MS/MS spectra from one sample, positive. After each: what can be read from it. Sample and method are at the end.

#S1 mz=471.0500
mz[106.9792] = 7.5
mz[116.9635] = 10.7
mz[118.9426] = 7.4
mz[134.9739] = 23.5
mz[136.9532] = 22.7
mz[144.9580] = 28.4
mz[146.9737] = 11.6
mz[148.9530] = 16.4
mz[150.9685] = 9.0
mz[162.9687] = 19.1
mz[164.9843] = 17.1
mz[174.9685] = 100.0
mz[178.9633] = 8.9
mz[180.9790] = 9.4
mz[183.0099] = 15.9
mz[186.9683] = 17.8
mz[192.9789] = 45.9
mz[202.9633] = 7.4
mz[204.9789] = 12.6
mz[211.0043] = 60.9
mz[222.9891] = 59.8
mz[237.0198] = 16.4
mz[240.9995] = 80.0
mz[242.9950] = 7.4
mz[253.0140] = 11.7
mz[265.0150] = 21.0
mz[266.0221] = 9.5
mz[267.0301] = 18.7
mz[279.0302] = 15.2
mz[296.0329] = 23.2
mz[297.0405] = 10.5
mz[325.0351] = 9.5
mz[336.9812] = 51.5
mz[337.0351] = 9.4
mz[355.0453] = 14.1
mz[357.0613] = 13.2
Ranked ion formulas (unconfirmed): C20H21Cl2N2O5S+, score 0.09. tR 322 s.

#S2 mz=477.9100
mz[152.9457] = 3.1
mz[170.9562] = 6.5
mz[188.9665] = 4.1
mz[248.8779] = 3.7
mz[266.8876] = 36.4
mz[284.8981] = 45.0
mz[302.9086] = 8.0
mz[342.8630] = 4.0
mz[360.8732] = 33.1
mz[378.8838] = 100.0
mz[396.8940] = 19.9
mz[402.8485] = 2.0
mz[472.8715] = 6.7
Likely inorganic or metal-containing ion. (p = 0.80). tR 317 s.

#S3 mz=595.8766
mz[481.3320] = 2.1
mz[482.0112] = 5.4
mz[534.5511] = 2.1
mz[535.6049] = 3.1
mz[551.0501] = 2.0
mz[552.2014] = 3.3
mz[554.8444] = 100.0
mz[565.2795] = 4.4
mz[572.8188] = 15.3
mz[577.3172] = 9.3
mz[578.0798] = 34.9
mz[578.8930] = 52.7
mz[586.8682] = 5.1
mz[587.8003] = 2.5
Likely inorganic or metal-containing ion. This scan alone may not settle the call. (p = 0.78). tR 336 s.

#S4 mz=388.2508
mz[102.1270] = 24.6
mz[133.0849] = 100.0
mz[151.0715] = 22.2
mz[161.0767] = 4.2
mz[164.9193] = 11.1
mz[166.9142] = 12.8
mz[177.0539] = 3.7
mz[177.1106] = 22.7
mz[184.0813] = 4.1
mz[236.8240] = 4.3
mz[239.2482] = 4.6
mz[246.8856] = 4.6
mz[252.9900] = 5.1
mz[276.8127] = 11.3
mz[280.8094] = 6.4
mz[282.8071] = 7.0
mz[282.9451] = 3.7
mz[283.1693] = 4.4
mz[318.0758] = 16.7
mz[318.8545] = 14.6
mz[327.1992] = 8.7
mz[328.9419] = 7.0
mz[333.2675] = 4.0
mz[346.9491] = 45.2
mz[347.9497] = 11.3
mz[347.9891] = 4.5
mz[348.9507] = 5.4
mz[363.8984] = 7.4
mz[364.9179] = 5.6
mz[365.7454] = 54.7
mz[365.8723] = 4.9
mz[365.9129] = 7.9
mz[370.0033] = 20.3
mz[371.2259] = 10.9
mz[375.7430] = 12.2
Ion formula C16H38NO9+; adduct and structure open. Much of the strong signal is not assigned to this ion. tR 309 s.

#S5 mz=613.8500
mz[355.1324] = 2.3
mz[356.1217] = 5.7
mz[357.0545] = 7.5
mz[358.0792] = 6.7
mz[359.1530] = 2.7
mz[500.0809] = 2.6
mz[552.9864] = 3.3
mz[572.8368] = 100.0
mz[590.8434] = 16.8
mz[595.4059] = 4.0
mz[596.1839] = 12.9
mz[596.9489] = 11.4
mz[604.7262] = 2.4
Likely inorganic or metal-containing ion. This scan alone may not settle the call. (p = 0.77). tR 326 s.

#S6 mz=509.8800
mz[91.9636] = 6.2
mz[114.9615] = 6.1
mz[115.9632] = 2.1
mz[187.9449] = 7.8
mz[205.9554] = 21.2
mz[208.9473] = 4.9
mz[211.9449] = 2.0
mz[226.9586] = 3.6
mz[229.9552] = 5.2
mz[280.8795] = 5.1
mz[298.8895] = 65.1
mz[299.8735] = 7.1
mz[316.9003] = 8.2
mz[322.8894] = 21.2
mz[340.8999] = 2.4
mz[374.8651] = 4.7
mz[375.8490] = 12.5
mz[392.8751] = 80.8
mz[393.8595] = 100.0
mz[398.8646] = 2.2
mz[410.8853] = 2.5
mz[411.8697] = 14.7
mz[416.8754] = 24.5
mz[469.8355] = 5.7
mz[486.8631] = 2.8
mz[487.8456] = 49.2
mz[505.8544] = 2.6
Likely inorganic or metal-containing ion. (p = 0.80). tR 326 s.

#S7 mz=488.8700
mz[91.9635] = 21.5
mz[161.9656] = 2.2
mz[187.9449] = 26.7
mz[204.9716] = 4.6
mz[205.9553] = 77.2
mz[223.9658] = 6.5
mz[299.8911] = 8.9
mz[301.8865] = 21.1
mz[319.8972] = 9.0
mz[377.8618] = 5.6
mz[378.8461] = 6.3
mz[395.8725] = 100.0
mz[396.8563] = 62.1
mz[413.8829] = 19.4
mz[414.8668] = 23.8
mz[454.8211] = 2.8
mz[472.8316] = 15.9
Likely inorganic or metal-containing ion. (p = 0.80). tR 321 s.

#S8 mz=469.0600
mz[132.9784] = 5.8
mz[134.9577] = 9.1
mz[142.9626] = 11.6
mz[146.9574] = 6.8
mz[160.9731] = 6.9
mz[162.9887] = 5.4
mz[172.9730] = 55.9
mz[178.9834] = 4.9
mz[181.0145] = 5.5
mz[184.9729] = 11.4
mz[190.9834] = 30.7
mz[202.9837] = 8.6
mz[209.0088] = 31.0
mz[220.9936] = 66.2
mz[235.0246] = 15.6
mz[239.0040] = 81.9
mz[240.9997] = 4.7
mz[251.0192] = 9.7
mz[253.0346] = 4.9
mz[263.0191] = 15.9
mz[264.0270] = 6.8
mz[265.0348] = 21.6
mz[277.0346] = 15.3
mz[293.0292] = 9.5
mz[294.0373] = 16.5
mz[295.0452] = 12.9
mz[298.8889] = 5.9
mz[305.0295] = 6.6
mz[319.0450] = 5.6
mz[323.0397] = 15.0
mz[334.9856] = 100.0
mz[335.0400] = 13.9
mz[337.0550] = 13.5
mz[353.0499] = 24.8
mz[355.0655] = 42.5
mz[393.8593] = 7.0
Likely metal adduct ion. (p = 0.51). tR 320 s.

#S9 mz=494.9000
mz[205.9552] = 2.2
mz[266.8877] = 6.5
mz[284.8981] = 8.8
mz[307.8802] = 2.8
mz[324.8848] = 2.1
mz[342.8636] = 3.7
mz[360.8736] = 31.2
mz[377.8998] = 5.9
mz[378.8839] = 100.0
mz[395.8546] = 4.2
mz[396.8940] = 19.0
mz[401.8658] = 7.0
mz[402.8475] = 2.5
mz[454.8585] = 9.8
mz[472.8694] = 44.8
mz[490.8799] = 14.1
Likely inorganic or metal-containing ion. (p = 0.80). tR 314 s.

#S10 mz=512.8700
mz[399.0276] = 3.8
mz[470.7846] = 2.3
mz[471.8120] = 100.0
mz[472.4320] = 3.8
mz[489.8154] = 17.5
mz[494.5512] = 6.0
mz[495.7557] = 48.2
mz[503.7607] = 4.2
Likely inorganic or metal-containing ion. (p = 0.80). tR 324 s.

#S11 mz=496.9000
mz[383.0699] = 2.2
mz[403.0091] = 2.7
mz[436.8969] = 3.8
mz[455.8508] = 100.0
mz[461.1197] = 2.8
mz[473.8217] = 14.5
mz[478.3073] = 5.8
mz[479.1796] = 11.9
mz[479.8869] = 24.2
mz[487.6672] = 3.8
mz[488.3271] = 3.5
Likely inorganic or metal-containing ion. This scan alone may not settle the call. (p = 0.78). tR 338 s.

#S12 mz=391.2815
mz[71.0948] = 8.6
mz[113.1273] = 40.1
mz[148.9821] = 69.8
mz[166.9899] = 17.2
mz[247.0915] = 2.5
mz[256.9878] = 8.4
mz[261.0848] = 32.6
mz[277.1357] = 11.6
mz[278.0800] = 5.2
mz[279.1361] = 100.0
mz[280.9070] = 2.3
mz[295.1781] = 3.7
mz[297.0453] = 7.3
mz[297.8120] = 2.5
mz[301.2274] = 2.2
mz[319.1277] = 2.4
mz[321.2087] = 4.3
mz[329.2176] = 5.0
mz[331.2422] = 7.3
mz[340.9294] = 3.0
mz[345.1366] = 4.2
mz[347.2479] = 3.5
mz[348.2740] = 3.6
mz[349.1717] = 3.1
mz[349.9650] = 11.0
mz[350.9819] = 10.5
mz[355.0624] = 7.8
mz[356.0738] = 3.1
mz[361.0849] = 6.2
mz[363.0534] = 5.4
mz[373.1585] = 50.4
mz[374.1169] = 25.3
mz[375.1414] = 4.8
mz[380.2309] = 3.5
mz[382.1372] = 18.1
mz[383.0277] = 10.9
Tentative composition C24H39O4+. This scan alone may not settle the call. Much of the strong signal is not assigned to this ion. tR 335 s.

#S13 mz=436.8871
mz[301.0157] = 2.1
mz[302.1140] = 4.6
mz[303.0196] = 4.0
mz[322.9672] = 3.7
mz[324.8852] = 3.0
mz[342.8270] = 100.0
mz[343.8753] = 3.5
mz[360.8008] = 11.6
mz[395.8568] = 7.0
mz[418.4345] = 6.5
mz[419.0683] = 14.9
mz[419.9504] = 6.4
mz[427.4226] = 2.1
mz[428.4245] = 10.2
Likely inorganic or metal-containing ion. This scan alone may not settle the call. (p = 0.78). tR 318 s.

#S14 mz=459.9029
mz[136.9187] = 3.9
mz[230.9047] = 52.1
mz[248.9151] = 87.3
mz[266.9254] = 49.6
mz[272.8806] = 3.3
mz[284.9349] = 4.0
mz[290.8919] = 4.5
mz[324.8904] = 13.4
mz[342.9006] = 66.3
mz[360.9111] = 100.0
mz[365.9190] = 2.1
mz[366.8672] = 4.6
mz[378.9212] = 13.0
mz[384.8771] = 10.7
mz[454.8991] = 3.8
Likely inorganic or metal-containing ion. (p = 0.80). tR 315 s.

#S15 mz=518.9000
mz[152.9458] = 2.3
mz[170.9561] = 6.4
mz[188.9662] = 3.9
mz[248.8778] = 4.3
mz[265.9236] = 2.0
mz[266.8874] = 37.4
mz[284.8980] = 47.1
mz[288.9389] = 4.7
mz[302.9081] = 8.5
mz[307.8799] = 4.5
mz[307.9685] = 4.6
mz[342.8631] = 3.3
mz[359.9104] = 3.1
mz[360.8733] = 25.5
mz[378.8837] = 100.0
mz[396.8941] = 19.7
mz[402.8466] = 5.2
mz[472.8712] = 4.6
Likely inorganic or metal-containing ion. (p = 0.80). tR 316 s.

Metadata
Organism: Homo sapiens
Mass spectrometer: LTQ Orbitrap Velos
Preparation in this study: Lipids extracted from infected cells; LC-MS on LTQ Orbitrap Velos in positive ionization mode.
Dose: MOI 5
Method: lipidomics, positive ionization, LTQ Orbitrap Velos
Material: cells
Time: 36 h post-infection
Strain: 2B4
Treatment: mock infection
Data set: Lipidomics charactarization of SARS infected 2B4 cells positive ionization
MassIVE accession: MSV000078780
